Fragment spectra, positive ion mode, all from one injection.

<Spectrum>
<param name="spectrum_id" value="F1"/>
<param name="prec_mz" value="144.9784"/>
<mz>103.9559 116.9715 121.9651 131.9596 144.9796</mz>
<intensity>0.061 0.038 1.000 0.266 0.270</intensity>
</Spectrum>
Likely inorganic or metal-containing ion. It comes off at 624 s.

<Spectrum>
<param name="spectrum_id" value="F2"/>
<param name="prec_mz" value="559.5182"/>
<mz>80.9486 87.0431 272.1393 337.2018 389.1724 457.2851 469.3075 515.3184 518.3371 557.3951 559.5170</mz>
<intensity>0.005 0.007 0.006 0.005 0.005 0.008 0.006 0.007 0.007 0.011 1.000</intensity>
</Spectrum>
Best ion formula, uncertain: C34H68N2NaO2+. This ion alone may not settle the call. It comes off at 625 s.

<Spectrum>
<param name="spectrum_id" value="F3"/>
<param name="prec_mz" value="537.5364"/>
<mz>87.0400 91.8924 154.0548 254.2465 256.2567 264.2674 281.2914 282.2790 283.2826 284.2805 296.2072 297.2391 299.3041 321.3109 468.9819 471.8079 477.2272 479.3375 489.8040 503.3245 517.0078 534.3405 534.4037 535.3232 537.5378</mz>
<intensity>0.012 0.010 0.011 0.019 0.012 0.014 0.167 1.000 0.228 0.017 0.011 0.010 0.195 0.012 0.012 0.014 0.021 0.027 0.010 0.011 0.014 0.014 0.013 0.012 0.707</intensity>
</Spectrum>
Tentatively N-[2-(hexadecanoylamino)ethyl]hexadecanamide, CCCCCCCCCCCCCCCC(=O)NCCNC(=O)CCCCCCCCCCCCCCC or a related isomer (C34H68N2O2, [M+H]+). Class: Fatty Acyls. A better scan would help confirm this. It comes off at 625 s.
Peak formulas, by exact mass: 537.5378 precursor; 299.3041 C18H39N2O+; 282.2790 C18H36NO+
Structure candidates for C34H68N2O2 [M+H]+, most likely first: N-[2-(hexadecanoylamino)ethyl]hexadecanamide, CCCCCCCCCCCCCCCC(=O)NCCNC(=O)CCCCCCCCCCCCCCC (63%); not listed (37%)

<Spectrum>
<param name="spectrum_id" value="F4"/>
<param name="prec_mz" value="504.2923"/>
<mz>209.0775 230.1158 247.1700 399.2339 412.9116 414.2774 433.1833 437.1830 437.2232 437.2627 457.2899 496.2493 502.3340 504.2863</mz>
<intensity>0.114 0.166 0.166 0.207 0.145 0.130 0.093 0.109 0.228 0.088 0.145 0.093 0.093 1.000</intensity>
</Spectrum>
Best ion formula, uncertain: C26H43NNaO7+. It comes off at 626 s.

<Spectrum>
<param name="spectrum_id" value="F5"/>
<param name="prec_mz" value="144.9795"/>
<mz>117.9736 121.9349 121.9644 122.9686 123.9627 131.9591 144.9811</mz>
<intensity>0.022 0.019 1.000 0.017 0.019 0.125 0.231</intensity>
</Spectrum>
Likely inorganic or metal-containing ion. It comes off at 629 s.

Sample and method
Organism: Homo sapiens
Acquired on: maXis impact HD
Sample: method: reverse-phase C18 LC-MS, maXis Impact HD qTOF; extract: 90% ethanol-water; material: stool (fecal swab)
Dataset: American Gut Phase 1 - Metabolomics
Accession: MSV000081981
